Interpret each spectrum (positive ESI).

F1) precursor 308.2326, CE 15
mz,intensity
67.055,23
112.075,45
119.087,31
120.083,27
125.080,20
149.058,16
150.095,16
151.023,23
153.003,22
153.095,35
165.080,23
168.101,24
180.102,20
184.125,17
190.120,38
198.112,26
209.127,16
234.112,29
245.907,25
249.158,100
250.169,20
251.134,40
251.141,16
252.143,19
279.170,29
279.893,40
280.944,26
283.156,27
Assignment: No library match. No confident formula. Losses from the precursor: C3H9N to 249.158. Low-mass fragments fit 67.055 C5H7+. The spectrum may be mixed. Eluted at 14.7 min.

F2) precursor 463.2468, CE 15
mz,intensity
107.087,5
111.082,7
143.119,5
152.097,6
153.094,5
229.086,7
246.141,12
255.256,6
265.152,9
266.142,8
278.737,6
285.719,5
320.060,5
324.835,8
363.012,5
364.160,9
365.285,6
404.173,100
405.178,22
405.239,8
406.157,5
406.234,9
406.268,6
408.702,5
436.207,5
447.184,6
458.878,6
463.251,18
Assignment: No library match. No confident formula. Losses from the precursor: C3H9N to 404.173. Low-mass fragments fit 111.082 C7H11O+, 107.087 C8H11+. Eluted at 14.7 min.

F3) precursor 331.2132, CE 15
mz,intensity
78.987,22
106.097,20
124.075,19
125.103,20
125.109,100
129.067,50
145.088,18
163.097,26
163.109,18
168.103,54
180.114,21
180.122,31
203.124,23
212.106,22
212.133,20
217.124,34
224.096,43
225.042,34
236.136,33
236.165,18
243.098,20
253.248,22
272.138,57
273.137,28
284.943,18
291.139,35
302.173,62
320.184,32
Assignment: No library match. No confident formula. Losses from the precursor: C3H9N to 272.138. Low-mass fragments fit 106.097 C3H12N3O+. Eluted at 14.7 min.

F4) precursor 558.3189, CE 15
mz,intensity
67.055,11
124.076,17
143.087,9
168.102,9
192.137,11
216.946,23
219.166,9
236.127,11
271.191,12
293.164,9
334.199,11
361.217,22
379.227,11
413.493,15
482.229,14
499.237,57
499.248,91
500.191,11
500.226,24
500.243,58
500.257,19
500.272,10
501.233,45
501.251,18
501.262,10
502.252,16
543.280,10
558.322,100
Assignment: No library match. No confident formula. Losses from the precursor: C4H8 to 502.252, C3H9N to 499.248. Low-mass fragments fit 67.055 C5H7+. Eluted at 14.7 min.

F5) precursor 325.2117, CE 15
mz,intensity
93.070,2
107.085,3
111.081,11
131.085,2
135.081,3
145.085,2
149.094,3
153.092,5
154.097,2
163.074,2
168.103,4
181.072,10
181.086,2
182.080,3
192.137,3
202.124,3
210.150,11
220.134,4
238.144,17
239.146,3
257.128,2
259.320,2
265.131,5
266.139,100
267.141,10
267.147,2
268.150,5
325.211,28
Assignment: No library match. Ranked ion formulas (unconfirmed): C17H29N2O4+, score 0.51. If C17H29N2O4+: assigned ions: 266.139 C14H20NO4+, 238.144 C13H20NO3+, 220.134 C13H18NO2+, 210.150 C12H20NO2+, 153.092 C9H13O2+, 111.081 C7H11O+. Losses from the precursor: C3H9N to 266.139. Eluted at 14.7 min.

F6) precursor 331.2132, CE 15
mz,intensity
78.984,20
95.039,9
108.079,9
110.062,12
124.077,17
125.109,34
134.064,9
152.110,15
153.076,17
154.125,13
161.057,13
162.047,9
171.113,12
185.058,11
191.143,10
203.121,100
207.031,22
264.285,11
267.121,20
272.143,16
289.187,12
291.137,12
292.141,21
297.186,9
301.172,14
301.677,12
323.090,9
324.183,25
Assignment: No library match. No confident formula. Eluted at 14.7 min.

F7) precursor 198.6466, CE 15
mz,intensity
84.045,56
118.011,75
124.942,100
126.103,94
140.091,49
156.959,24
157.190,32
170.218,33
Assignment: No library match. No confident formula. Eluted at 14.8 min.

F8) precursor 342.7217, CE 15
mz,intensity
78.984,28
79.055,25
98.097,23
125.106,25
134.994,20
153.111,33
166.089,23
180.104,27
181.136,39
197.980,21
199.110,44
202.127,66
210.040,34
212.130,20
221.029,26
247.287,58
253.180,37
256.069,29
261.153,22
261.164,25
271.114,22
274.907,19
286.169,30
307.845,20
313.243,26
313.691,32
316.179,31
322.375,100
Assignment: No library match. No confident formula. Low-mass fragments fit 98.097 C6H12N+, 79.055 C6H7+. The spectrum may be mixed. Eluted at 14.8 min.

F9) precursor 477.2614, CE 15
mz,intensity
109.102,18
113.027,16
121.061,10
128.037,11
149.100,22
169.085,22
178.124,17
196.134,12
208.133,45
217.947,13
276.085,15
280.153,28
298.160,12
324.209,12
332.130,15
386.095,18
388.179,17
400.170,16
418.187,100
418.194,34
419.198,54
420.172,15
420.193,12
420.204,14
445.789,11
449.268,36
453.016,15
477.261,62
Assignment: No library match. No confident formula. Losses from the precursor: CO to 449.268, C3H9N to 418.187. Low-mass fragments fit 109.102 C8H13+. Eluted at 14.8 min.

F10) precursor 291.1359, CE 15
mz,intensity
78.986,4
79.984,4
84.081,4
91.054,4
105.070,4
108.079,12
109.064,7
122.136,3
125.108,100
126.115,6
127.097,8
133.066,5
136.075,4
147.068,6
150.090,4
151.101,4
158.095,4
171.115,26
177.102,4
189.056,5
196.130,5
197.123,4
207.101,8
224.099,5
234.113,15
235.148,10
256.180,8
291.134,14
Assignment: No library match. Ranked ion formulas (unconfirmed): C12H23N2O4S+, score 0.09. Low-mass fragments fit 125.108 C7H13N2+. Eluted at 14.8 min.

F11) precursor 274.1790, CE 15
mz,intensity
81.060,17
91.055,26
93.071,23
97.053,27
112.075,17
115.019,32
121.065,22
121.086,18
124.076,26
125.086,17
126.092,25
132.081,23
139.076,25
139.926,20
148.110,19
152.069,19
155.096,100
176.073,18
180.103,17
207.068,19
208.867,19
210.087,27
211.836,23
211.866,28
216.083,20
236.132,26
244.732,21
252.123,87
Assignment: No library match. No confident formula. Low-mass fragments fit 93.071 C7H9+. Eluted at 14.8 min.

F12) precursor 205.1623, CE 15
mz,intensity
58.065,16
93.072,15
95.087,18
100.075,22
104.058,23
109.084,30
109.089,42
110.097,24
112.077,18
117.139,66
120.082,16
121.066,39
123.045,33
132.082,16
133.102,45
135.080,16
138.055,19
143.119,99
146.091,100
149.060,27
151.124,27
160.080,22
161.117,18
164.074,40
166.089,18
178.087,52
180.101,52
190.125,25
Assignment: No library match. No confident formula. Eluted at 14.8 min.

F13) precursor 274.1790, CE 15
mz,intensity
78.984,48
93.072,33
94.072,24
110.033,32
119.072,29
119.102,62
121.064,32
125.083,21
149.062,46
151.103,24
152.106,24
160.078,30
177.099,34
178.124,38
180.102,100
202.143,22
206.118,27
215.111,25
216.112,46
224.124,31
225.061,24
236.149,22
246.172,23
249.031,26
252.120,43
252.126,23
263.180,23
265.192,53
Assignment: Ion formula probably C17H24NO2+. Some main peaks are unassigned, so the spectrum may be mixed. Eluted at 14.8 min.

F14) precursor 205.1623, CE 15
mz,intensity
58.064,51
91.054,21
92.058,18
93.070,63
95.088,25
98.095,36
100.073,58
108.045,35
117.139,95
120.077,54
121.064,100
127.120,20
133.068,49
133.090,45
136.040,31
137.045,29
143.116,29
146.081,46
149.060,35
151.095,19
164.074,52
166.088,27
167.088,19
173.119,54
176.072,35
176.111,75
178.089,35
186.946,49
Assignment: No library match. No confident formula. Eluted at 14.8 min.

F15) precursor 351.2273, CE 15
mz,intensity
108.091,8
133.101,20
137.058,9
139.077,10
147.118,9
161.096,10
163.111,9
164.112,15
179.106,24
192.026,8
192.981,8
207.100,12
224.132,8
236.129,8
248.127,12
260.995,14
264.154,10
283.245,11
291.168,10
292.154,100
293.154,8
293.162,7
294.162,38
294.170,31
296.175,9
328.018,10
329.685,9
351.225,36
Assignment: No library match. No confident formula. Losses from the precursor: C3H9N to 292.154. Eluted at 14.9 min.

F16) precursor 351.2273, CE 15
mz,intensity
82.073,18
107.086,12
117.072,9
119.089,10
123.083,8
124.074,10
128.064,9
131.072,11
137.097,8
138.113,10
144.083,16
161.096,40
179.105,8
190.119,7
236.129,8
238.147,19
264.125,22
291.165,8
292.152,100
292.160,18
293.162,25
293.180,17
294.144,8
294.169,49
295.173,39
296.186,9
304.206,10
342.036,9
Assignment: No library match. No confident formula. Losses from the precursor: C3H9N to 292.152. Low-mass fragments fit 107.086 C8H11+. Eluted at 14.9 min.

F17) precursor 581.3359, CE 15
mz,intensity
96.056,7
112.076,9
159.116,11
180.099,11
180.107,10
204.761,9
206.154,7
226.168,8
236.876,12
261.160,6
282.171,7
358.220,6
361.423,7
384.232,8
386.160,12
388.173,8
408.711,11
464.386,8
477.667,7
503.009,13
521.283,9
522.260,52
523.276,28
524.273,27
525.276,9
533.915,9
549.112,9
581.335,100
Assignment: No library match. No confident formula. Losses from the precursor: C3H9N to 522.260. Eluted at 14.9 min.

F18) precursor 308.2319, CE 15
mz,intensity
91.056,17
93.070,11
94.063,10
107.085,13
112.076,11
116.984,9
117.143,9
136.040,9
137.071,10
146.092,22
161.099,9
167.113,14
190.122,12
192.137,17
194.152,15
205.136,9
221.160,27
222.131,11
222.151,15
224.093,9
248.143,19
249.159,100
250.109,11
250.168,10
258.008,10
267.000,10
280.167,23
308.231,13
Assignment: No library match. Ranked ion formulas (unconfirmed): C17H30N3O2+, score 0.20. Losses from the precursor: C3H9N to 249.159. Low-mass fragments fit 93.070 C7H9+. The spectrum may be mixed. Eluted at 14.9 min.

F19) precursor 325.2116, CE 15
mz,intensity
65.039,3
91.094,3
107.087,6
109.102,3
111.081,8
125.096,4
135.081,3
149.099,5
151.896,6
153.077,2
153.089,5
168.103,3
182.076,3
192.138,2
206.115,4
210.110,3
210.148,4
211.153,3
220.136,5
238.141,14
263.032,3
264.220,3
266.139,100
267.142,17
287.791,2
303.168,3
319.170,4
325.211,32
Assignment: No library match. Ranked ion formulas (unconfirmed): C17H29N2O4+, score 0.42. Losses from the precursor: C3H9N to 266.139. Low-mass fragments fit 107.087 C8H11+. Eluted at 14.9 min.

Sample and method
Instrument: Waters SYNAPT G2-S
